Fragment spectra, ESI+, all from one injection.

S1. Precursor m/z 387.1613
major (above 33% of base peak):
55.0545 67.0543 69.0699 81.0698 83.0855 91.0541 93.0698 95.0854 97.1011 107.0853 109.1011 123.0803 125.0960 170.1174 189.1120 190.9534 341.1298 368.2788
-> Fragments with one fitting formula: 170.1174 C9H16NO2+, 125.0960 C8H13O+, 123.0803 C8H11O+, 109.1011 C8H13+, 107.0853 C8H11+, 97.1011 C7H13+, 95.0854 C7H11+, 93.0698 C7H9+, 91.0541 C7H7+, 83.0855 C6H11+, 81.0698 C6H9+, 69.0699 C5H9+, 67.0543 C5H7+, 55.0545 C4H7+. Candidate ion formulas, none certain: C14H31N2O6S2+ 0.12; C13H27N2O11+ 0.11. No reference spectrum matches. tR 5.9 min.

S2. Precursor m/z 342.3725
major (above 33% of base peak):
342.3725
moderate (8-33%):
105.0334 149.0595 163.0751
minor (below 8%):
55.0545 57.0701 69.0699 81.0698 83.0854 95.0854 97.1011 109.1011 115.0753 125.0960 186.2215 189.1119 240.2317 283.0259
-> Ion formula probably C22H48NO+. A better scan would help confirm this. tR 5.9 min.

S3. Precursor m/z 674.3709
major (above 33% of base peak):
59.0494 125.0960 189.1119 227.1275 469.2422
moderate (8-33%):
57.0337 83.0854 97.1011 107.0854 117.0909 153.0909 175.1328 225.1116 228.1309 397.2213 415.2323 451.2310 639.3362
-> Fragments with one fitting formula: 153.0909 C9H13O2+, 125.0960 C8H13O+, 117.0909 C6H13O2+, 107.0854 C8H11+, 97.1011 C7H13+, 83.0854 C6H11+, 59.0494 C3H7O+, 57.0337 C3H5O+. No formula scored well. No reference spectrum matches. tR 5.9 min.

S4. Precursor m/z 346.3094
major (above 33% of base peak):
91.0541 [C7H7+] 211.2054 [C14H27O+] 346.3099 [C23H40NO+ precursor]
moderate (8-33%):
95.0854 [C7H11+] 254.2474 [C16H32NO+]
minor (below 8%):
57.0701 [C4H9+] 67.0543 [C5H7+] 71.0855 [C5H11+] 81.0698 [C6H9+] 84.0807 [C5H10N+] 85.1011 [C6H13+] 105.0334 [C7H5O+] 109.1011 [C8H13+] 136.1118 [C9H14N+] 155.1428 [C10H19O+] 212.2088
-> Likely formula C23H40NO ([M]+, ion C23H40NO+). tR 6.0 min.
Candidates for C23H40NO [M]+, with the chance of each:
- 0.19 CCCCCCCCCC(=O)CCCC[N+](C)(C)Cc1ccccc1 (in silico)
- 0.81 not listed

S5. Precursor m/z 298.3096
major (above 33% of base peak):
239.2366 [C16H31O+] 298.3099 [C19H40NO+ precursor]
moderate (8-33%):
57.0701 [C4H9+] 71.0855 [C5H11+] 76.0392 81.0698 [C6H9+] 95.0854 [C7H11+] 109.1011 [C8H13+] 280.2267
minor (below 8%):
60.0810 [C3H10N+] 67.0542 [C5H7+] 69.0699 [C5H9+] 83.0854 [C6H11+] 85.1011 [C6H13+] 99.0915 115.0865 183.1740 [C12H23O+] 240.2393
-> Likely formula C19H40NO ([M]+, ion C19H40NO+). tR 6.0 min.
Candidates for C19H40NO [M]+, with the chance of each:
- 0.15 CCCCCCCCCCCCC(=O)CCC[N+](C)(C)C (in silico)
- 0.05 trimethyl(5-oxohexadecyl)azanium, CCCCCCCCCCCC(=O)CCCC[N+](C)(C)C
- 0.80 not listed

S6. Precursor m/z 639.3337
major (above 33% of base peak):
639.3334 [C31H52NaO12+ precursor]
moderate (8-33%):
211.0938 [C9H16NaO4+] 225.1095 [C10H18NaO4+] 227.1273 [C12H19O4+] 437.2138 [C21H34NaO8+] 451.2299 [C22H36NaO8+]
minor (below 8%):
81.0698 [C6H9+] 83.0854 [C6H11+] 97.1011 [C7H13+] 107.0854 [C8H11+] 121.1010 [C9H13+] 125.0959 [C8H13O+] 139.1116 [C9H15O+] 189.1120 [C9H17O4+] 203.1274 [C10H19O4+] 215.1268 [C11H19O4+] 241.1427 [C13H21O4+] 452.2330
-> Ion formula probably C31H52NaO12+. tR 6.0 min.

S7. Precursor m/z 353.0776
major (above 33% of base peak):
81.0698 [C6H9+] 95.0853 [C7H11+] 142.9384 [C2KO5+] 311.1261 353.0783 [C18H18KO5+ precursor]
moderate (8-33%):
57.0702 [C4H9+] 67.0542 [C5H7+] 69.0699 [C5H9+] 83.0854 [C6H11+] 91.0541 [C7H7+] 93.0698 [C7H9+] 107.0853 [C8H11+] 109.1010 [C8H13+] 121.1009 [C9H13+] 123.1166 135.1169 [C10H15+] 137.0594 [C8H9O2+] 312.1292
-> Likely formula C18H18O5 ([M+K]+, ion C18H18KO5+). A better scan would help confirm this. tR 6.0 min.

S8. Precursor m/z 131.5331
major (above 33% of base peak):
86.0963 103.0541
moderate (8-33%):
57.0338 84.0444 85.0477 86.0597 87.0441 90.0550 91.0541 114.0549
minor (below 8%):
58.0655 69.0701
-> No formula scored well. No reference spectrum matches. tR 6.0 min.

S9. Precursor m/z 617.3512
major (above 33% of base peak):
97.1011 [C7H13+] 125.0959 [C8H13O+] 189.1119 [C9H17O4+] 227.1274 [C12H19O4+] 241.1430 [C13H21O4+] 411.2370 [C22H35O7+] 429.2469 [C22H37O8+]
moderate (8-33%):
83.0854 [C6H11+] 121.1010 [C9H13+] 139.1115 [C9H15O+] 153.0908 [C9H13O2+] 203.1275 [C10H19O4+] 213.1118 [C11H17O4+] 255.1586 [C14H23O4+] 397.2212 [C21H33O7+] 415.2318 [C21H35O8+] 581.3307 [C31H49O10+] 599.3421 [C31H51O11+]
-> Ion formula probably C31H53O12+. tR 6.0 min.

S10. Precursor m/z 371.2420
major (above 33% of base peak):
57.0701 [C4H9+] 97.1011 [C7H13+] 125.0960 [C8H13O+] 127.1116 [C8H15O+] 189.1120 [C9H17O4+] 268.2631 371.2424 [C20H35O6+ precursor]
moderate (8-33%):
55.0545 [C4H7+] 67.0543 [C5H7+] 69.0699 [C5H9+] 81.0698 [C6H9+] 83.0854 [C6H11+] 93.0698 [C7H9+] 95.0854 [C7H11+] 107.0854 [C8H11+] 109.1010 [C8H13+] 137.0596 [C8H9O2+] 227.1273 [C12H19O4+]
-> Ion formula probably C20H35O6+. tR 6.0 min.

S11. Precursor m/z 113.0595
major (above 33% of base peak):
69.0335 [C4H5O+] 113.0596 [C6H9O2+ precursor]
minor (below 8%):
68.0495 69.0699 [C5H9+] 70.0651 79.0542 86.0601 96.0444 96.0806
-> [M+H-H2O]+ of C6H10O3; best candidate, uncertain: (Hydroxyethyl)methacrylate, C=C(C)C(=O)OCCO. tR 6.0 min.
Candidates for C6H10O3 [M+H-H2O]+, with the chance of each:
- 0.67 (Hydroxyethyl)methacrylate, C=C(C)C(=O)OCCO
- 0.33 not listed

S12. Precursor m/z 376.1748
major (above 33% of base peak):
149.0595 [C9H9O2+ from *CCOC(=O)c1ccccc1]
moderate (8-33%):
105.0334 [C7H5O+ benzoyl]
minor (below 8%):
150.0629
-> Likely Triethylene glycol dibenzoate, O=C(OCCOCCOCCOC(=O)c1ccccc1)c1ccccc1 (C20H22O6, [M+NH4]+). Class: Benzene and substituted derivatives. tR 6.0 min.
Candidates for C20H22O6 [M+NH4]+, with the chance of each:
- 0.80 Triethylene glycol dibenzoate, O=C(OCCOCCOCCOC(=O)c1ccccc1)c1ccccc1
- 0.20 not listed

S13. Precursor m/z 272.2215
major (above 33% of base peak):
90.0549 [C3H8NO2+]
moderate (8-33%):
57.0701 [C4H9+] 71.0855 [C5H11+] 72.0443 [C3H6NO+] 95.0854 [C7H11+] 109.1011 [C8H13+] 183.1741 [C12H23O+] 240.2318 254.2110 [C15H28NO2+] 272.2225 [C15H30NO3+ precursor]
minor (below 8%):
72.0807 [C4H10N+] 81.0698 [C6H9+] 83.0854 [C6H11+] 85.1010 [C6H13+] 212.2003 [C13H26NO+]
-> [M+H]+ of C15H29NO3; probably 3-(dodecanoylamino)propanoic acid, CCCCCCCCCCCC(=O)NCCC(=O)O or a near isomer. Class: Fatty Acyls. tR 6.0 min.
Candidates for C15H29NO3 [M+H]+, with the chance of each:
- 0.70 3-(dodecanoylamino)propanoic acid, CCCCCCCCCCCC(=O)NCCC(=O)O
- 0.03 N-Dodecanoyl-N-methylglycine, CCCCCCCCCCCC(=O)N(C)CC(=O)O
- 0.27 not listed

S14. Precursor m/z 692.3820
major (above 33% of base peak):
125.0960 [C8H13O+] 189.1120 [C9H17O4+] 227.1275 [C12H19O4+] 397.2216 [C21H33O7+]
moderate (8-33%):
83.0854 [C6H11+] 97.1011 [C7H13+] 107.0854 [C8H11+] 153.0908 [C9H13O2+] 171.1013 [C9H15O3+] 184.0732 245.1380 [C12H21O5+] 379.2117 [C21H31O6+] 415.2321 [C21H35O8+] 487.2527 [C24H39O10+] 549.3062 [C30H45O9+] 567.3157 [C30H47O10+] 585.3254 [C30H49O11+] 657.3452 [C33H53O13+]
-> Likely formula C33H54O14 ([M+NH4]+, ion C33H58NO14+). tR 6.0 min.

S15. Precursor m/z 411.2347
major (above 33% of base peak):
411.2343 [C20H36NaO7+ precursor]
moderate (8-33%):
201.1482 [C11H21O3+] 211.0939 [C9H16NaO4+]
minor (below 8%):
57.0701 [C4H9+] 67.0543 [C5H7+] 69.0700 [C5H9+] 81.0699 [C6H9+] 83.0854 [C6H11+] 85.0647 [C5H9O+] 93.0698 [C7H9+] 95.0854 [C7H11+] 97.1013 [C7H13+] 107.0854 [C8H11+] 109.1012 [C8H13+] 121.1009 [C9H13+] 127.1117 [C8H15O+] 199.1691 [C12H23O2+] 267.1205 [C12H20NaO5+]
-> Ion formula probably C20H36NaO7+. tR 6.0 min.

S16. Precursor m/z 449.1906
major (above 33% of base peak):
115.0752 [C6H11O2+] 221.0546 [C6H15NaO5P+] 335.1225 [C12H25NaO7P+]
minor (below 8%):
222.0579 336.1261
-> Ion formula probably C18H35NaO9P+. tR 6.1 min.
Candidates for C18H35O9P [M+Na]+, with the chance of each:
- 0.13 CCCCOCCOP(=O)(OCCOC(=O)CCC)OCCOC(=O)CCC (in silico)
- 0.06 CCCCOCCOP(=O)(OCCOC(=O)C(C)C)OCCOC(=O)C(C)C (in silico)
- 0.81 not listed

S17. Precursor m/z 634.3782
major (above 33% of base peak):
125.0959 [C8H13O+] 189.1118 [C9H17O4+] 227.1275 [C12H19O4+] 249.1094 429.2474 [C22H37O8+] 447.2343
moderate (8-33%):
83.0854 [C6H11+] 97.1011 [C7H13+] 107.0855 [C8H11+] 213.1119 [C11H17O4+] 255.1588 [C14H23O4+] 269.1749 [C15H25O4+] 401.2154 [C20H33O8+] 409.2189 411.2372 [C22H35O7+] 475.2285 581.3311 [C31H49O10+] 599.3421 [C31H51O11+]
-> Ion formula probably C31H56NO12+. tR 6.1 min.

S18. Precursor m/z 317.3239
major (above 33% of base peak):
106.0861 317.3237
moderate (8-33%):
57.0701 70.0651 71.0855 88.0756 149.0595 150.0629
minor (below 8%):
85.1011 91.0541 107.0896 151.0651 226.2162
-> Fragments with one fitting formula: 106.0861 C4H12NO2+, 91.0541 C7H7+, 88.0756 C4H10NO+, 85.1011 C6H13+, 71.0855 C5H11+, 70.0651 C4H8N+, 57.0701 C4H9+. No formula scored well. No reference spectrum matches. tR 6.1 min.

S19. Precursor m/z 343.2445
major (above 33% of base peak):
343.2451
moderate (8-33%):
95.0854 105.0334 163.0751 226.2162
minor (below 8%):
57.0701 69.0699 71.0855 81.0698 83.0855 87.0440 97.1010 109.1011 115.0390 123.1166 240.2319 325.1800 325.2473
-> Ion formula C17H36NaO5+; adduct and structure open. Another ion of the same compound would help confirm this. tR 6.1 min.

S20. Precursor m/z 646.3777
major (above 33% of base peak):
89.0596 [C4H9O2+] 125.0959 [C8H13O+] 133.0858 [C6H13O3+] 189.1119 [C9H17O4+] 227.1273 [C12H19O4+] 253.1425 [C14H21O4+] 423.2376 [C23H35O7+] 441.2478 [C23H37O8+] 611.3405 [C32H51O11+]
moderate (8-33%):
71.0855 [C5H11+] 81.0698 [C6H9+] 95.0854 [C7H11+] 97.1010 [C7H13+] 107.0854 [C8H11+] 123.0803 [C8H11O+] 133.1008 [C10H13+] 151.1116 [C10H15O+] 593.3303 [C32H49O10+]
-> Ion formula probably C32H56NO12+. Another ion of the same compound would help confirm this. tR 6.1 min.

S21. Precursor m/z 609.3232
major (above 33% of base peak):
609.3221 [C30H50NaO11+ precursor]
moderate (8-33%):
195.0989 [C9H16NaO3+] 211.0939 [C9H16NaO4+] 227.1273 [C12H19O4+] 421.2190 [C21H34NaO7+] 437.2137 [C21H34NaO8+]
minor (below 8%):
67.0542 [C5H7+] 81.0699 [C6H9+] 83.0854 [C6H11+] 95.0853 [C7H11+] 97.1011 [C7H13+] 107.0855 [C8H11+] 109.1010 [C8H13+] 125.0959 [C8H13O+] 189.1119 [C9H17O4+] 399.2389 422.2221 438.2159
-> Ion formula probably C30H50NaO11+. tR 6.1 min.

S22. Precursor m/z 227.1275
major (above 33% of base peak):
100.1119 125.0959 [C8H13O+] 227.1272 [C12H19O4+ precursor]
moderate (8-33%):
55.0545 [C4H7+] 67.0542 [C5H7+] 69.0699 [C5H9+] 81.0698 [C6H9+] 83.0854 [C6H11+] 95.0854 [C7H11+] 97.1011 [C7H13+] 107.0854 [C8H11+] 109.1011 [C8H13+] 189.1118 [C9H17O4+] 209.1643
minor (below 8%):
57.0701 [C4H9+] 93.0697 [C7H9+] 121.1011 [C9H13+] 135.1168 [C10H15+]
-> Ion formula C12H19O4+; adduct and structure open. May be an in-source fragment. tR 6.1 min.

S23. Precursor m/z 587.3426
major (above 33% of base peak):
97.1011 [C7H13+] 125.0959 [C8H13O+] 189.1119 [C9H17O4+] 227.1274 [C12H19O4+] 399.2371 [C21H35O7+]
moderate (8-33%):
55.0545 [C4H7+] 67.0543 [C5H7+] 83.0854 [C6H11+] 107.0854 [C8H11+] 109.1011 [C8H13+] 153.0907 [C9H13O2+] 171.1012 [C9H15O3+] 173.1170 [C9H17O3+] 381.2259 [C21H33O6+] 397.2212 [C21H33O7+] 415.2316 [C21H35O8+] 569.3307 [C30H49O10+] 587.3373 [C30H51O11+ precursor]
-> Ion formula probably C30H51O11+. tR 6.1 min.

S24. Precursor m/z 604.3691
major (above 33% of base peak):
125.0959 [C8H13O+] 189.1119 [C9H17O4+] 227.1274 [C12H19O4+] 399.2369 [C21H35O7+]
moderate (8-33%):
67.0543 [C5H7+] 83.0854 [C6H11+] 89.0596 [C4H9O2+] 97.1011 [C7H13+] 107.0853 [C8H11+] 109.1011 [C8H13+] 153.0908 [C9H13O2+] 171.1013 [C9H15O3+] 173.1170 [C9H17O3+] 381.2263 [C21H33O6+] 397.2200 415.2297 551.3213 [C30H47O9+] 569.3307 [C30H49O10+]
-> Ion formula probably C30H54NO11+. tR 6.1 min.

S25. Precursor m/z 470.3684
major (above 33% of base peak):
71.0855 [C5H11+] 89.0595 [C4H9O2+] 133.0857 [C6H13O3+]
moderate (8-33%):
57.0701 [C4H9+] 70.0651 85.1011 [C6H13+] 177.1119 [C8H17O4+] 215.2003 [C13H27O2+] 327.2002 [C14H31O8+] 453.3410 [C23H49O8+]
minor (below 8%):
69.0699 [C5H9+] 73.0648 [C4H9O+] 81.0698 [C6H9+] 83.0854 [C6H11+] 95.0854 [C7H11+] 107.0853 [C8H11+] 109.1010 [C8H13+] 259.2266
-> Tentatively CCCCCCCCCOCCOCCOCCOCCOCCOCCOCCO or a related isomer (C23H48O8, [M+NH4]+). Class: Organooxygen compounds. tR 6.1 min.
Candidates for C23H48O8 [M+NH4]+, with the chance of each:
- 0.39 CCCCCCCCCOCCOCCOCCOCCOCCOCCOCCO
- 0.61 not listed

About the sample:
Source given for the study: built environment
Acquired on: Q Exactive
Study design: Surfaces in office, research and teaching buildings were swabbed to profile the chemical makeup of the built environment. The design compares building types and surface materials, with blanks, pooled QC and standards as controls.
Sample: surface location: stair_handrail; method: C18 positive ESI Q Exactive Plus; setting: research building; material: metal surface swab; extract: 50% ethanol
Data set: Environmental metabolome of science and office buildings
